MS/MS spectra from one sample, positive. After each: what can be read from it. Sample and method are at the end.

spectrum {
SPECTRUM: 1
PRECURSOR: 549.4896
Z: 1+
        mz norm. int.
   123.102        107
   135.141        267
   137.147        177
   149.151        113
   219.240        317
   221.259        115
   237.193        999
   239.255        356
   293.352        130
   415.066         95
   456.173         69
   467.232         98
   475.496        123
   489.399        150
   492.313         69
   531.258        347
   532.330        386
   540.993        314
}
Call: Composition C35H65O4+; not identified further. A better scan would help confirm this. Much of the strong signal is not assigned to this ion. RT = 13.5 min

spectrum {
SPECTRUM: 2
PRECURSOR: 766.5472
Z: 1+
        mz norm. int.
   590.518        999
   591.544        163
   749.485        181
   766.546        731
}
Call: Tentative composition C41H77NNaO10+. Another ion of the same compound would help confirm this. RT = 13.6 min

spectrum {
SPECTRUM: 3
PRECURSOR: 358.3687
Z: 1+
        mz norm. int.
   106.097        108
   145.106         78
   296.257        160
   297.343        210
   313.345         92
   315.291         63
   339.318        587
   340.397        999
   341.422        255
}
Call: Composition C22H48NO2+; not identified further. Much of the strong signal is not assigned to this ion. RT = 13.7 min

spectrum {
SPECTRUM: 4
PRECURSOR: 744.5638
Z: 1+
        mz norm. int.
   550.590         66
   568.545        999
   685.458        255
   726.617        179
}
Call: C41H78NO10+; most likely C41H77NO10 as [M+H]+. No structure assigned. A better scan would help confirm this. Estimated probability 0.85. RT = 13.7 min.
Candidates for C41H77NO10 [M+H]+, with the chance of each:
- CCCCCCCCCCCCC(O)C(=O)NC(COC1OC(C(=O)O)C(O)C(O)C1O)C(O)CCCCCCCCCC1CC1CCCCCC, p=30%
- not listed, p=70%

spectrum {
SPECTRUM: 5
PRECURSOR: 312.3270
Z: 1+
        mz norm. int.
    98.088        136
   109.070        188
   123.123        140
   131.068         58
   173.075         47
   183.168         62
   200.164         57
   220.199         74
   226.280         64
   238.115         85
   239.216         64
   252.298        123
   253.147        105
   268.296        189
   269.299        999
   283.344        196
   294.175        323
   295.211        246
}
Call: Tentative composition C20H42NO+. A better scan would help confirm this. Much of the strong signal is not assigned to this ion. RT = 13.7 min

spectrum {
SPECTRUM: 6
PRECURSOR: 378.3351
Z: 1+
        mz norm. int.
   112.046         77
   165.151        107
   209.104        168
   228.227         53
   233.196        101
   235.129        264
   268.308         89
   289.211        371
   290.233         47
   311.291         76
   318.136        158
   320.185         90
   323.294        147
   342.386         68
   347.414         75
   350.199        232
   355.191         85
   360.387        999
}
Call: Composition C22H45NNaO2+; not identified further. Another ion of the same compound would help confirm this. Much of the strong signal is not assigned to this ion. RT = 13.8 min

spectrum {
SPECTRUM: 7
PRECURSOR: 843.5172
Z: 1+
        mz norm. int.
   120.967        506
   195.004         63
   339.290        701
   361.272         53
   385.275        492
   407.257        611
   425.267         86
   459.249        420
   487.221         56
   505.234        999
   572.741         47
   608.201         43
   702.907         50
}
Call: Tentative composition C46H77NaO10P+. RT = 13.8 min

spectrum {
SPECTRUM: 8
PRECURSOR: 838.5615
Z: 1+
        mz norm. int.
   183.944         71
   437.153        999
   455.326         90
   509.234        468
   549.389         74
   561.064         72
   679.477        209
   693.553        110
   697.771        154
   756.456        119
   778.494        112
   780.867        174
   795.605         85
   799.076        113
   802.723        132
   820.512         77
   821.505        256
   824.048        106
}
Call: Tentative composition C46H81NO10P+. RT = 13.9 min

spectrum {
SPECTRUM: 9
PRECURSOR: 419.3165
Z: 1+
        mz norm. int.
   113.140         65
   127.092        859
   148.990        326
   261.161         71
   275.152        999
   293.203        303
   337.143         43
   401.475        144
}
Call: Composition C26H43O4+; not identified further. A better scan would help confirm this. Much of the strong signal is not assigned to this ion. RT = 13.9 min

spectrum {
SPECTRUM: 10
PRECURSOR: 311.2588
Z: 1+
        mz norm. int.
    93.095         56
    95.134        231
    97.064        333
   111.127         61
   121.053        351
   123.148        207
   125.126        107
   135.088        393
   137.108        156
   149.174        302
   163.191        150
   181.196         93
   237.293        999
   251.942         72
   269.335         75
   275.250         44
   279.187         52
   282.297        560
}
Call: Composition C19H35O3+; not identified further. A better scan would help confirm this. Much of the strong signal is not assigned to this ion. RT = 14.0 min

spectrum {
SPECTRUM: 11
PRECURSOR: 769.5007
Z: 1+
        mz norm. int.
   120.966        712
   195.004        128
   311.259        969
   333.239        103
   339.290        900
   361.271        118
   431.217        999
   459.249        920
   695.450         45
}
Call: Tentative composition C40H75NaO10P+. Likely class: Glycerophospholipids. Estimated probability 0.69. RT = 14.0 min

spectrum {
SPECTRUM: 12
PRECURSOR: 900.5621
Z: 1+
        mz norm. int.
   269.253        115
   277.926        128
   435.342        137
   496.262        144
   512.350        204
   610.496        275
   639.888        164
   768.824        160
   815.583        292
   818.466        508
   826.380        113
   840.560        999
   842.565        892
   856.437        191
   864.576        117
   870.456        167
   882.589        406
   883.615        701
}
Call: Tentative composition C47H83NO13P+. RT = 14.1 min

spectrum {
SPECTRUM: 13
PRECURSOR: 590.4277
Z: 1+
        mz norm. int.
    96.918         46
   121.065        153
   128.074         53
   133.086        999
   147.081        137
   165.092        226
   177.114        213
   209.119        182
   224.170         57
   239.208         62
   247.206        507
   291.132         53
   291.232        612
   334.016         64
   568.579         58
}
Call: [M+NH4]+ of C31H56O9; a weak lead is CCCCCCCCCc1ccc(OCCOCCOCCOCCOCCOCCOCCOCCO)cc1 or something close to it. Estimated probability 0.52. RT = 14.1 min.
Candidates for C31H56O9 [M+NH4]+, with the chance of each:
- CCCCCCCCCc1ccc(OCCOCCOCCOCCOCCOCCOCCOCCO)cc1, p=34%
- CCC(C)CCC(CC)c1ccc(OCCOCCOCCOCCOCCOCCOCCOCCO)cc1, p=4%
- CCCCCCC(C)(C)c1ccc(OCCOCCOCCOCCOCCOCCOCCOCCO)cc1, p=4%
- CCCCC(CCCC)c1ccc(OCCOCCOCCOCCOCCOCCOCCOCCO)cc1, p=3%
- not listed, p=55%

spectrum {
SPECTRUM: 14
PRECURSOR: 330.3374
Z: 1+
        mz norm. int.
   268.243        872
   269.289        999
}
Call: Tentative composition C20H44NO2+. Much of the strong signal is not assigned to this ion. RT = 14.1 min

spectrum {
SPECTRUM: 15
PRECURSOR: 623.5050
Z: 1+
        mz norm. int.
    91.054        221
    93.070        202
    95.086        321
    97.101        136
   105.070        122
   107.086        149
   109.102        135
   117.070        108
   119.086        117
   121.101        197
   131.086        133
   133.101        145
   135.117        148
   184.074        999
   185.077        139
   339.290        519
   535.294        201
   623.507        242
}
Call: Fragments with one fitting formula: 121.101 C9H13+, 107.086 C8H11+, 95.086 C7H11+, 93.070 C7H9+, 91.054 C7H7+. Commonly read as 91.054 (benzyl or tropylium), though other structures fit. Formula candidates: C41H67O4+ (87% of fragment height). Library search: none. RT = 14.1 min

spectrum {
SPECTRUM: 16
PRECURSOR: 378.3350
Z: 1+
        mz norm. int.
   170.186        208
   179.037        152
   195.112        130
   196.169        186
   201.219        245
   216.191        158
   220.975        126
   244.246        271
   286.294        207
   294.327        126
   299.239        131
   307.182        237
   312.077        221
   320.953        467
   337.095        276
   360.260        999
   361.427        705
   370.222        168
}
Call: Tentative composition C22H45NNaO2+. Another ion of the same compound would help confirm this. Much of the strong signal is not assigned to this ion. RT = 14.2 min

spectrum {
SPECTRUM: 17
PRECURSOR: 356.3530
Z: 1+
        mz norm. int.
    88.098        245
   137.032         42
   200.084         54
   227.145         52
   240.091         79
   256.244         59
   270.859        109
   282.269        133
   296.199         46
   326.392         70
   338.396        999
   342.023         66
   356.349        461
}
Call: Tentative composition C22H46NO2+. Much of the strong signal is not assigned to this ion. RT = 14.2 min

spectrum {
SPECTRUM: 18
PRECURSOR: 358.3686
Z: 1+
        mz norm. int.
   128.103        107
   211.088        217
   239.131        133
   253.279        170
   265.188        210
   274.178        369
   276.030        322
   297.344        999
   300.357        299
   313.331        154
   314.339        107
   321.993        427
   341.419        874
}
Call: Tentative composition C22H48NO2+. RT = 14.2 min

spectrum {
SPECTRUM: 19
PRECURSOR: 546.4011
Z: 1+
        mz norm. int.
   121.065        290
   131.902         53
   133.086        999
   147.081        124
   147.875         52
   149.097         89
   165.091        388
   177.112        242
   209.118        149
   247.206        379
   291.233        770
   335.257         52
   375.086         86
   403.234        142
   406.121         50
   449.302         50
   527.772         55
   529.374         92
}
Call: [M+NH4]+ of C29H52O8; a weak lead is CCCCCCCCCc1ccc(OCCOCCOCCOCCOCCOCCOCCO)cc1 or something close to it. Estimated probability 0.51. RT = 14.2 min.
Candidates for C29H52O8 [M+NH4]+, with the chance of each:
- CCCCCCCCCc1ccc(OCCOCCOCCOCCOCCOCCOCCO)cc1, p=21%
- CCCCCCC(C)(C)c1ccc(OCCOCCOCCOCCOCCOCCOCCO)cc1, p=17%
- not listed, p=62%

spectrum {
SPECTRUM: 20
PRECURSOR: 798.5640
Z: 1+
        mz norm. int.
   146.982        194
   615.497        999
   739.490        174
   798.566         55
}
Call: Losses from the precursor: C3H9N to 739.490. C42H82NNaO9P+; most likely C42H82NO9P as [M+Na]+. No structure assigned. Estimated probability 0.76. RT = 14.3 min

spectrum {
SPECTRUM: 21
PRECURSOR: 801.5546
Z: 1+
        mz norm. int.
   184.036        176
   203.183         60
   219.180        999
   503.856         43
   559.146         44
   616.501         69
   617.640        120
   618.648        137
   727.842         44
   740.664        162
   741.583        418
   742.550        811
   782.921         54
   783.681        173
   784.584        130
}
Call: Tentative composition C48H73N4O6+. RT = 14.4 min

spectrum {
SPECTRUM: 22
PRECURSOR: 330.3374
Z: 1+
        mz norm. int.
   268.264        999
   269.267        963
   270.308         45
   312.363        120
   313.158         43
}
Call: Composition C20H44NO2+; not identified further. Much of the strong signal is not assigned to this ion. RT = 14.4 min

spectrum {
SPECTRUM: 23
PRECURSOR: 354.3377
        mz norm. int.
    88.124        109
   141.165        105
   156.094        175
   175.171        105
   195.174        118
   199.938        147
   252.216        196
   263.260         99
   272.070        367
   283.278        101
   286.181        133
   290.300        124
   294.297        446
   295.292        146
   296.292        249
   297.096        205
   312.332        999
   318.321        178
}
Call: Tentative composition C22H44NO2+. Much of the strong signal is not assigned to this ion. RT = 14.5 min

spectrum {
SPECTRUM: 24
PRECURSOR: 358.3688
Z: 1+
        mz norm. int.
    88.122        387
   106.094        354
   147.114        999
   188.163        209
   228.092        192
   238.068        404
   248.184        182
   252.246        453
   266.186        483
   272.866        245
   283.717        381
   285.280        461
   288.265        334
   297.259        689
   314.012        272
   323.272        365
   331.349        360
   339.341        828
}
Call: Tentative composition C22H48NO2+. RT = 14.5 min

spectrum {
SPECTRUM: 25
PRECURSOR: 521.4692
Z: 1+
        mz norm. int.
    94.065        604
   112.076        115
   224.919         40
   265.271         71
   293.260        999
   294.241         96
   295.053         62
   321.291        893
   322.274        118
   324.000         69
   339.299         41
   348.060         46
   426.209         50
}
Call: Fragments with one fitting formula: 112.076 C6H10NO+, 94.065 C6H8N+. Formula candidates: C32H61N2O3+ (55% of fragment height). Top candidate: [M+H]+ of C32H60N2O3. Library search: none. RT = 14.5 min

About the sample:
Species: Homo sapiens
Acquired on: LTQ Orbitrap Velos
Run details: strain: HEK293T; material: cells; treatment: viral protein NSP5 C145A mutant plasmid; time: 48 h
Title: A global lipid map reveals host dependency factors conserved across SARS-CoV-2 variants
